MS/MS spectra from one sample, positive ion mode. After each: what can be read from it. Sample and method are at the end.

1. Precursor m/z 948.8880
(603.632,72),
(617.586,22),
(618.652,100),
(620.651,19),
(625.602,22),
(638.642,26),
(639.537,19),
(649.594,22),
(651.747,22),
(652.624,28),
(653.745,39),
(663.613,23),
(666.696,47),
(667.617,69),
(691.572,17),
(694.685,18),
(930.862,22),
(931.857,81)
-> The ion is C60H118NO6+. It comes off at 70.6 min.

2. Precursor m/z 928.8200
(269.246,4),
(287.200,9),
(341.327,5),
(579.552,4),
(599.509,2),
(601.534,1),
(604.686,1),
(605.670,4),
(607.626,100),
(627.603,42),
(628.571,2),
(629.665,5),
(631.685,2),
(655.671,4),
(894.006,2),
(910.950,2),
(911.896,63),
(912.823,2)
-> Tentative composition C59H110NO6+. This scan alone may not settle the call. It comes off at 70.6 min.

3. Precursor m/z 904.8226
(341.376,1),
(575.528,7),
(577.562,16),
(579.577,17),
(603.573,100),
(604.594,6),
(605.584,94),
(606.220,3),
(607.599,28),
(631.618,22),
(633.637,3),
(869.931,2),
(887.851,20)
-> Tentative composition C57H110NO6+. This scan alone may not settle the call. It comes off at 71.0 min.

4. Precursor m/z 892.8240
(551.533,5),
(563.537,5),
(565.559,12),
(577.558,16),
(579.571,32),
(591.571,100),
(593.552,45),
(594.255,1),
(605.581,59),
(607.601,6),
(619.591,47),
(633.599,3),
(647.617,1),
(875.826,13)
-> Tentative composition C56H110NO6+. It comes off at 71.1 min.

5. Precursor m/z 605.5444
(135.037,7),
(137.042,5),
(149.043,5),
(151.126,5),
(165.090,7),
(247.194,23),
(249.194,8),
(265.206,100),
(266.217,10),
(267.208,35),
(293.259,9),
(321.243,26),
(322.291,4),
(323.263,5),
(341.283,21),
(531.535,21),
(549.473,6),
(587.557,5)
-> The ion is C39H73O4+. This scan alone may not settle the call. It comes off at 71.1 min.

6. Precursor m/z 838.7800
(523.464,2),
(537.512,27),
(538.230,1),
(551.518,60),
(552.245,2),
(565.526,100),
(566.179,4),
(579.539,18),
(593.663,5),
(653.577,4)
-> The ion is C52H104NO6+. This scan alone may not settle the call. It comes off at 70.7 min.

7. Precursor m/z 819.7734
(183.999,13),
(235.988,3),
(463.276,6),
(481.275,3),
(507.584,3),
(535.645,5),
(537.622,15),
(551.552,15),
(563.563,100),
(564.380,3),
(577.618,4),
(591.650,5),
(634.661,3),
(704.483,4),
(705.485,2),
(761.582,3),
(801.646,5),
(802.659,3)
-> The ion is C53H103O5+. This scan alone may not settle the call. It comes off at 71.5 min.

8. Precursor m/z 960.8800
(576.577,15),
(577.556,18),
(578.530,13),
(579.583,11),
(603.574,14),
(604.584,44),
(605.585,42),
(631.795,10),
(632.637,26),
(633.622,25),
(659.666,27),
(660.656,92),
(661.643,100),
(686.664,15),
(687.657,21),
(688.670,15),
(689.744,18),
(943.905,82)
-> The ion is C61H116NO6+. The selected precursor is its M+2 isotope peak. It comes off at 71.3 min.

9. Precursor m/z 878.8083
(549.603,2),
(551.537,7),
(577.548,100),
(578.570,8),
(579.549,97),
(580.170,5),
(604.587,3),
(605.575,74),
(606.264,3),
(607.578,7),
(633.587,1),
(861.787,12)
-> The ion is C55H108NO6+. This scan alone may not settle the call. It comes off at 71.2 min.

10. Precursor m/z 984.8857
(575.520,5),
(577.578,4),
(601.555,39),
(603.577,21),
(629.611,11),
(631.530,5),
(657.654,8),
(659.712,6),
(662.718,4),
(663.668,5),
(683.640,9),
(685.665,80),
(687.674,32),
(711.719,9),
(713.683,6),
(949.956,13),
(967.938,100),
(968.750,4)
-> Tentative composition C63H118NO6+. This scan alone may not settle the call. It comes off at 71.4 min.

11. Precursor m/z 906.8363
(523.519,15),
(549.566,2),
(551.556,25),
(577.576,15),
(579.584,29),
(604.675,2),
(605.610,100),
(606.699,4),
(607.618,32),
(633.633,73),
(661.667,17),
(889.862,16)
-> Tentative composition C57H112NO6+. This scan alone may not settle the call. It comes off at 71.6 min.

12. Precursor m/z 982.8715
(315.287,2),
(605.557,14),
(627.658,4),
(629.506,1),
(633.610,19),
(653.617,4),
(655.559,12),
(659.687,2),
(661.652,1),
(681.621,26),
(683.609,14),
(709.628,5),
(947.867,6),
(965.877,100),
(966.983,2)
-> Tentative composition C63H116NO6+. It comes off at 70.8 min.

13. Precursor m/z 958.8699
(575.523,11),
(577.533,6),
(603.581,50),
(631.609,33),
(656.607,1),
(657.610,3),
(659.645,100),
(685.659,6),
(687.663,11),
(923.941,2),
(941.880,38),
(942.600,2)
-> Tentative composition C61H116NO6+. It comes off at 71.2 min.

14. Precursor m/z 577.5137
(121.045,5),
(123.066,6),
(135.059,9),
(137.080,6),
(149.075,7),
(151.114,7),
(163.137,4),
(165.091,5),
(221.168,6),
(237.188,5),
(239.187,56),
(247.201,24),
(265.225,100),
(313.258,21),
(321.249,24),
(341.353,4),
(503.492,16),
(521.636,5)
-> The ion is C37H69O4+. This scan alone may not settle the call. It comes off at 71.2 min.

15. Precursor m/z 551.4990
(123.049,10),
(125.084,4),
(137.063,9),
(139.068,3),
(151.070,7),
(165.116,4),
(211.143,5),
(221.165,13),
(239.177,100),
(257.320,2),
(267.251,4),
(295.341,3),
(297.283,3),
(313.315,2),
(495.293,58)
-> The ion is C35H67O4+. Likely class: Glycerolipids. This scan alone may not settle the call. It comes off at 71.4 min.
Peak formulas, by exact mass: 239.177 C18H23+

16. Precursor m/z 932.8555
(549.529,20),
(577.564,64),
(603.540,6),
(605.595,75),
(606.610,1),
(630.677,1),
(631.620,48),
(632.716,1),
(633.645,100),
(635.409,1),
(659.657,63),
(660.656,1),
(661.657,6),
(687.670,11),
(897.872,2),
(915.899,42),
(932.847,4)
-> The ion is C59H114NO6+. This scan alone may not settle the call. It comes off at 71.3 min.

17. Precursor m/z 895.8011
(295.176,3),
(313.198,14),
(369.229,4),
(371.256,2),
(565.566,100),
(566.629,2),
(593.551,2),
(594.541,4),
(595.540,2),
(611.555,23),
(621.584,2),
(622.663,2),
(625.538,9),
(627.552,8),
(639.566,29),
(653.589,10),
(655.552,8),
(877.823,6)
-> Likely formula C59H106O5 ([M+H]+, ion C59H107O5+). This scan alone may not settle the call. It comes off at 71.1 min.
Peak formulas, by exact mass: 313.198 C17H29O5+; 565.566 C41H73+; 611.555 C38H75O5+; 639.566 C43H75O3+

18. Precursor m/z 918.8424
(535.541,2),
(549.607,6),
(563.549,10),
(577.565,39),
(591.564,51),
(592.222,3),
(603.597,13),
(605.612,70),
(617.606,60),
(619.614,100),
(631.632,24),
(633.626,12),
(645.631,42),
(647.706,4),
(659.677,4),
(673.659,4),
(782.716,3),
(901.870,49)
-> Tentative composition C58H112NO6+. It comes off at 70.7 min.

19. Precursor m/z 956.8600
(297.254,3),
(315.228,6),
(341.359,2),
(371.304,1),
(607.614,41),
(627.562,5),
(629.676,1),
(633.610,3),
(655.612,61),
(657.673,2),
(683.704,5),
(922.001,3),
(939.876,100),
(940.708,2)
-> Tentative composition C61H114NO6+. It comes off at 71.3 min.

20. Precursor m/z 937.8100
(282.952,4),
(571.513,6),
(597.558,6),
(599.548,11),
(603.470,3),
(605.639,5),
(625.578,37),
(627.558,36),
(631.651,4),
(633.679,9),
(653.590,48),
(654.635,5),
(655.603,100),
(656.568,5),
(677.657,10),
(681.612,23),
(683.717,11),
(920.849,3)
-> Tentative composition C59H110NaO6+. This scan alone may not settle the call. It comes off at 71.7 min.

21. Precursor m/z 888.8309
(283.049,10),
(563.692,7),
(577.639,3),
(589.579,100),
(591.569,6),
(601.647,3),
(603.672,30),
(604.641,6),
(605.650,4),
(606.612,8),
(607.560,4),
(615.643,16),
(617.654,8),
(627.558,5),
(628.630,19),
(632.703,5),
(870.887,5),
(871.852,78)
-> Tentative composition C57H110NO5+. It comes off at 70.9 min.

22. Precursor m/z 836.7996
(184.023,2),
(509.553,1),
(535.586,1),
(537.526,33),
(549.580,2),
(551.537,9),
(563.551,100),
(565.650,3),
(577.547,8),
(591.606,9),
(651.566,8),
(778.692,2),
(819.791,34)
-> Tentative composition C53H106NO5+. It comes off at 71.2 min.

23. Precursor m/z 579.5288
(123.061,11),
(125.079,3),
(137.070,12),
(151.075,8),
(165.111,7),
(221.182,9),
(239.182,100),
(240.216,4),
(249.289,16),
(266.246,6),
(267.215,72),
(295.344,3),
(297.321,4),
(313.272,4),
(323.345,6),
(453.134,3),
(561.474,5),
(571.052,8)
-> The ion is C37H71O4+. This scan alone may not settle the call. It comes off at 71.6 min.

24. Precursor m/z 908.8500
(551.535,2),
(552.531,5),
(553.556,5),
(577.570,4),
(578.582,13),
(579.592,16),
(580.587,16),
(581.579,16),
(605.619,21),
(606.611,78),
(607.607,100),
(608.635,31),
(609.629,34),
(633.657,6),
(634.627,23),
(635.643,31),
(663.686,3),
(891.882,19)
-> Tentative composition C57H112NO6+. The selected precursor is its M+2 isotope peak. It comes off at 71.7 min.

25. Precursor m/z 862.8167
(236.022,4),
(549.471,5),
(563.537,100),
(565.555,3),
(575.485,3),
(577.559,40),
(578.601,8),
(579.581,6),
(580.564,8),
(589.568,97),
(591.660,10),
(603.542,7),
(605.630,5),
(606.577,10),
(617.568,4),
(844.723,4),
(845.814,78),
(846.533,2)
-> Tentative composition C55H108NO5+. It comes off at 70.9 min.
Peak formulas, by exact mass: 563.537 C37H71O3+; 580.564 C37H74NO3+; 606.577 C39H76NO3+

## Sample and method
Organism or sample type: Homo sapiens
Mass spectrometer: LTQ Orbitrap Velos
Preparation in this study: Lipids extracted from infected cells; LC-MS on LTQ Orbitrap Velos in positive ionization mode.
Material: cells
Treatment: icSARS-CoV infection
Dose: MOI 5
Method: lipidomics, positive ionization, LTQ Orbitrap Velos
Strain: 2B4
Time: 24 h post-infection
Project: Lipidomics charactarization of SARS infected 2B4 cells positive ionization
Keywords: proteomics
